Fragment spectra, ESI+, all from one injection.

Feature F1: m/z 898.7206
183.9772/100 333.6718/2 453.0488/2 504.3937/3 624.4071/6 634.5750/4(C40H76NO4+) 679.5861/3 691.8014/4 712.6605/5(C47H86NO3+) 713.6493/4
714.7207/4 715.6288/6 757.8589/8 765.3574/4 809.0929/2 811.4597/5 814.6366/3 820.8658/3 836.0552/7 836.7242/3
837.7430/4 838.7238/24 839.7435/12 840.5018/3 855.4492/7 862.7737/6 879.9249/14 880.9108/14 881.8035/9
Identity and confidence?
Ion formula probably C52H101NO8P+. A better scan would help confirm this. RT 3873 s.

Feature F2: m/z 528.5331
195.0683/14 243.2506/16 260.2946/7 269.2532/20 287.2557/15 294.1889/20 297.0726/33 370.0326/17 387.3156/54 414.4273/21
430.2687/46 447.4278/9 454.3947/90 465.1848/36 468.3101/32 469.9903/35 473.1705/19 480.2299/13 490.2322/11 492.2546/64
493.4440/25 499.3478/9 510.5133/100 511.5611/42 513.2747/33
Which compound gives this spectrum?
Ion formula probably C33H70NO3+. A better scan would help confirm this. RT 3891 s.

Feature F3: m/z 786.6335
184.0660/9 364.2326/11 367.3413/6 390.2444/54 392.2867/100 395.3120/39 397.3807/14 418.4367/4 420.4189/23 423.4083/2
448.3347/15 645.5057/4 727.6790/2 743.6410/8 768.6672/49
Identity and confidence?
Ion formula probably C45H89NO7P+. RT 3878 s.

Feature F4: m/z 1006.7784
91.0542/12(C7H7+) 93.0698/6(C7H9+) 95.0855/20(C7H11+) 97.1011/7(C7H13+) 105.0698/9(C8H9+) 107.0855/5(C8H11+) 109.1011/12(C8H13+) 111.1168/3 117.0697/6(C9H9+) 119.0854/14(C9H11+)
121.1010/7(C9H13+) 123.1167/6(C9H15+) 131.0854/6(C10H11+) 133.1010/11(C10H13+) 135.1163/2 137.1324/4 145.1010/4 147.1166/6(C11H15+) 157.1008/3 161.1322/3
171.1167/3 175.1478/3 184.0729/5(C5H15NO4P+) 185.1320/2 203.1791/17(C15H23+) 267.2677/5(C18H35O+) 269.2259/5(C20H29+) 282.2788/100(C18H36NO+) 310.3101/12(C20H40NO+) 313.2733/11(C19H37O3+)
341.3044/96(C21H41O3+) 380.2553/3 395.3149/8(C24H43O4+) 568.5052/2 599.5026/10(C39H67O4+) 627.5341/85(C41H71O4+)
What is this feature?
Ion formula probably C59H109NO9P+. RT 3878 s.
Chance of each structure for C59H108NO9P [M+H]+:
  CCCCCC=CCC=CCC=CCC=CCCCC(=O)OC(COC(=O)CCCCCCCCCCCCCCCCC)COP(=O)(O)OCCNC(=O)CCCCCCCCCCCCCCC: 25%
  CCCCCC=CCC=CCC=CCC=CCCCC(=O)OCC(COP(=O)(O)OCCNC(=O)CCCCCCCCCCCCCCC)OC(=O)CCCCCCCCCCCCCCCCC: 20%
  none of these: 55%

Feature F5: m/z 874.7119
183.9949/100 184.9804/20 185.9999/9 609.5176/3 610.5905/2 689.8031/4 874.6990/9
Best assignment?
A weak lead: PC 42:1, C50H98NO8P, [M+H]+. The selected precursor is its M+2 isotope peak. RT 3878 s.

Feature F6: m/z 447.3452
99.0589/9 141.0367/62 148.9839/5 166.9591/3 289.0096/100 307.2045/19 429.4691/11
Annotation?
Ion formula probably C28H47O4+. A better scan would help confirm this. Much of the strong signal is not assigned to this ion. RT 3890 s.

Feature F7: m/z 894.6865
146.9817/100(C2H5NaO4P+) 184.0732/4 265.2524/3 467.2537/6 553.3622/2 689.6443/44 711.6258/75 835.6187/20(C47H89NaO8P+ (loss of C3H9N)) 894.6907/8(C50H98NNaO8P+ precursor)
What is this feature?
Likely the lipid PC 42:1 (C50H98NO8P, [M+Na]+). Another ion of the same compound would help confirm this. RT 3881 s.

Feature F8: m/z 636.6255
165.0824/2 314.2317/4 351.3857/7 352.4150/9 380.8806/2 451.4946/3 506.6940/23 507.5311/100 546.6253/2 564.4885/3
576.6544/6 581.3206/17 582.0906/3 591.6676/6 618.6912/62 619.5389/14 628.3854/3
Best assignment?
Ion formula probably C41H82NO3+. A better scan would help confirm this. Much of the strong signal is not assigned to this ion. RT 3885 s.

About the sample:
Sample origin: Mus musculus
Mass spectrometer: LTQ Orbitrap Velos
Method: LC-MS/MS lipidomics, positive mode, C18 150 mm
Extract: MPLEx chloroform/methanol, lipid phase
Strain: C57BL/6J
Treatment: wild-type West Nile virus
Material: brain cortex
Time: 4 days
Project: Mouse cortex lipidome response to West Nile Virus
Accession: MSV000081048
